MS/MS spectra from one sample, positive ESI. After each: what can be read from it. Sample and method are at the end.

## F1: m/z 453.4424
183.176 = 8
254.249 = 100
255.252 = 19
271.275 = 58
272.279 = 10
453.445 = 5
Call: Likely N-[4-(dodecanoylamino)butyl]dodecanamide, CCCCCCCCCCCC(=O)NCCCCNC(=O)CCCCCCCCCCC or a close isomer (C28H56N2O2, [M+H]+). Class: Fatty Acyls. Estimated probability 0.72. Observed at 558 s.
Candidates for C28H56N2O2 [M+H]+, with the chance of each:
  N-[4-(dodecanoylamino)butyl]dodecanamide, CCCCCCCCCCCC(=O)NCCCCNC(=O)CCCCCCCCCCC: 0.72
  none of these: 0.28

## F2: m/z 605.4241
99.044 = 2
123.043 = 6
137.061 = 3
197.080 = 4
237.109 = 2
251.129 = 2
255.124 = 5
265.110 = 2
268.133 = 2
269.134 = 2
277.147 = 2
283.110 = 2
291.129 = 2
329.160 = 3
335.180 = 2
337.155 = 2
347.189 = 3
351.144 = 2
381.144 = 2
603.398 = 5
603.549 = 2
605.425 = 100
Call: Small ions: 137.061 C8H9O2+, 99.044 C5H7O2+. No confident formula. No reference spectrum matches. Observed at 665 s.

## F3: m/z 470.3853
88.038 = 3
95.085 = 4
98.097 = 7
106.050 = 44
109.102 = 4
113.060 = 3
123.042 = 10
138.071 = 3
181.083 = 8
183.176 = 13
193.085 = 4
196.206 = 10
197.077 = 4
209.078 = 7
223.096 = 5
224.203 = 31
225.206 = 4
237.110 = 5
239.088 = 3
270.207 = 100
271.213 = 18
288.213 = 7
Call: Tentative composition C27H52NO5+. Estimated probability 0.53. Observed at 563 s.

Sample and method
Instrument: maXis
Study design: Crude synthetic mixtures of N-acyl amides, made with fatty acids of different chain lengths and unsaturation, were analysed by LC-MS/MS. The spectra serve as reference standards for reverse metabolomics searches of public datasets. There is no biological comparison.
Preparation in this study: Fatty acids chemically coupled to amines; crude mixtures analysed by LC-MS/MS on a Bruker maXis Q-ToF in positive mode, Kinetex polar C18 column, water/acetonitrile with 0.1% formic acid gradient.
Run type: standard
Method: LC-MS/MS positive mode, maXis Q-ToF
Material: synthetic N-acyl amide mixture from C12:0 fatty acid
Dataset: Synthetic mixtures of acyl amides
